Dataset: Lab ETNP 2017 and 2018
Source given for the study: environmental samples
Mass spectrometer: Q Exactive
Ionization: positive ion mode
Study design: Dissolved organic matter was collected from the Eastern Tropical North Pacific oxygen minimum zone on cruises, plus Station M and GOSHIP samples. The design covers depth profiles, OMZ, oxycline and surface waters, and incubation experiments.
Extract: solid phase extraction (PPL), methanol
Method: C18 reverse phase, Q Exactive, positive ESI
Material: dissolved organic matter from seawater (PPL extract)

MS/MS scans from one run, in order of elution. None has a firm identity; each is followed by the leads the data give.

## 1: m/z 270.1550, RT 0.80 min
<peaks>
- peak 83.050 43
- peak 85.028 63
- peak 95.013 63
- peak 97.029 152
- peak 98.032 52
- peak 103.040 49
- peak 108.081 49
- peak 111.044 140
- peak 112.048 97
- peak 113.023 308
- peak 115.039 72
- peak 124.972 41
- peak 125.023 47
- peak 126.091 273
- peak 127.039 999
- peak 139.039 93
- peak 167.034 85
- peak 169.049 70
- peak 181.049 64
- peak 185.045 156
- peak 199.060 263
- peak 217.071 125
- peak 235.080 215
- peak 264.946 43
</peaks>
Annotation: Unknown.

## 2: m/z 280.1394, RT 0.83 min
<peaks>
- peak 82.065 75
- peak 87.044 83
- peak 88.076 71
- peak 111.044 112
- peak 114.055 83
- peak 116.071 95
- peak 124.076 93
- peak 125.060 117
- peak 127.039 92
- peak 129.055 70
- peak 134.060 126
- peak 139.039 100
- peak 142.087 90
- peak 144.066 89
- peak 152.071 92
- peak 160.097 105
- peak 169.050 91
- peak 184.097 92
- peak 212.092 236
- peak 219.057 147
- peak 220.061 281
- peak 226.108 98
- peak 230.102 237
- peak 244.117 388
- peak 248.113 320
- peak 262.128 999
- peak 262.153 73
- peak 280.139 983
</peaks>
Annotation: Precursor loses H2O to 262.128, CH4O to 248.113. Ion C11H22NO7+, likely [M+H]+ of C11H21NO7; structure open.

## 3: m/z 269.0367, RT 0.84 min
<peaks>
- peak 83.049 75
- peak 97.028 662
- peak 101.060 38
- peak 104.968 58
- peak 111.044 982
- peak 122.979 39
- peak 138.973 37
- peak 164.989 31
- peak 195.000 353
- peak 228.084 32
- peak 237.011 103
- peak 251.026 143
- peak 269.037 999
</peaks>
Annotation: Precursor loses H2O to 251.026, CH4O to 237.011. Ranked ion formulas (unconfirmed): C16H10ClO2+ (74% of fragment height); C15H10O3P+ (77% of fragment height).

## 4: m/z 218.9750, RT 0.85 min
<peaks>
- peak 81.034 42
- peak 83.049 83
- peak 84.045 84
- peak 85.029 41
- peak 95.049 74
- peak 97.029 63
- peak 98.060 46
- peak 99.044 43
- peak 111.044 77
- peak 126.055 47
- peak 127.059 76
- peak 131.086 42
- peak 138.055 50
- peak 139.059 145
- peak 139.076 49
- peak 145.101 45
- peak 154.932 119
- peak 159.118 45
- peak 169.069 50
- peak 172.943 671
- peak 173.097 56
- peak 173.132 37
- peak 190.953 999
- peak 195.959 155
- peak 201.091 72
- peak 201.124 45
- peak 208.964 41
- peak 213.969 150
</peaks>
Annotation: Reads as inorganic or metal-containing ion.

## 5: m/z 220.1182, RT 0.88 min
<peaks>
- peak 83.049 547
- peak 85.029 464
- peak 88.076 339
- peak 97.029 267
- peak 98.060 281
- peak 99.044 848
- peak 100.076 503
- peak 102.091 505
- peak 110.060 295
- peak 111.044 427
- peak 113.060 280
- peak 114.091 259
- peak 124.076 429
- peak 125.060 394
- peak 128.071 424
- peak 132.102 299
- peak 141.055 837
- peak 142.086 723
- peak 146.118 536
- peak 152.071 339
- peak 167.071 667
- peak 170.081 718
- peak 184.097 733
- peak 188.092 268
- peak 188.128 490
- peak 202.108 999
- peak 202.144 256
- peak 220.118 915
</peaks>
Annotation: Precursor loses H2O to 202.108, 2 H2O to 184.097, C2H2O3 to 146.118, C5H8O4 to 88.076. Ion C9H18NO5+, likely [M+H]+ of C9H17NO5; structure open.

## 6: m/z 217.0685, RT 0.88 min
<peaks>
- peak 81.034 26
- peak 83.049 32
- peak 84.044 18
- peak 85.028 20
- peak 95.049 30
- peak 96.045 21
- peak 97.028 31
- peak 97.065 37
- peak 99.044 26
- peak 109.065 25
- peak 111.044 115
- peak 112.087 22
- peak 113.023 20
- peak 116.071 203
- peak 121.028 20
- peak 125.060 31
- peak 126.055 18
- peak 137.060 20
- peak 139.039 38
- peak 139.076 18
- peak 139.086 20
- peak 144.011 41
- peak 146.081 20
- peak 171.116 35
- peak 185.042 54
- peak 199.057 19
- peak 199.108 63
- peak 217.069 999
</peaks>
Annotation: Precursor loses CH4O to 185.042. Ion C7H14NaO6+, likely [M+Na]+ of C7H14O6; structure open.

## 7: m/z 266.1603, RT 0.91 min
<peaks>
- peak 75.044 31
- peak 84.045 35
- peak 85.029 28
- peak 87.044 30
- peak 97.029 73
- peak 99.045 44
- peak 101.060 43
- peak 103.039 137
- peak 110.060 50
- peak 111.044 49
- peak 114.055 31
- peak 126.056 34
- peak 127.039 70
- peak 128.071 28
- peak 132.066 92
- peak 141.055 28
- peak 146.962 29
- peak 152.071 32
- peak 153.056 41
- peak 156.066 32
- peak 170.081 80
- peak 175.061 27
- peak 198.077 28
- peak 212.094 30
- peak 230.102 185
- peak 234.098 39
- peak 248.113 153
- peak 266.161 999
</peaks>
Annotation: Tentative composition C11H24NO6+.

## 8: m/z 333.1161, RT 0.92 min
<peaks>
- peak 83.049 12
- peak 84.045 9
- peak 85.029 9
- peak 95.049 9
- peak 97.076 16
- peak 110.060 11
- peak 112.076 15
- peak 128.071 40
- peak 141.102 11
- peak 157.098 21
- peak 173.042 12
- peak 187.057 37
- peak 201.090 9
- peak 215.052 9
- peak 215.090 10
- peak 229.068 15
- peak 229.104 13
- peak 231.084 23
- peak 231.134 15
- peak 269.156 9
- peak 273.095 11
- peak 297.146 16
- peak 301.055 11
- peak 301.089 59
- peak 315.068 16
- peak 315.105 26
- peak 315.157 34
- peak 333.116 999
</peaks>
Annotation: Likely calcium adduct ion: CaC12H25N2O4S+.
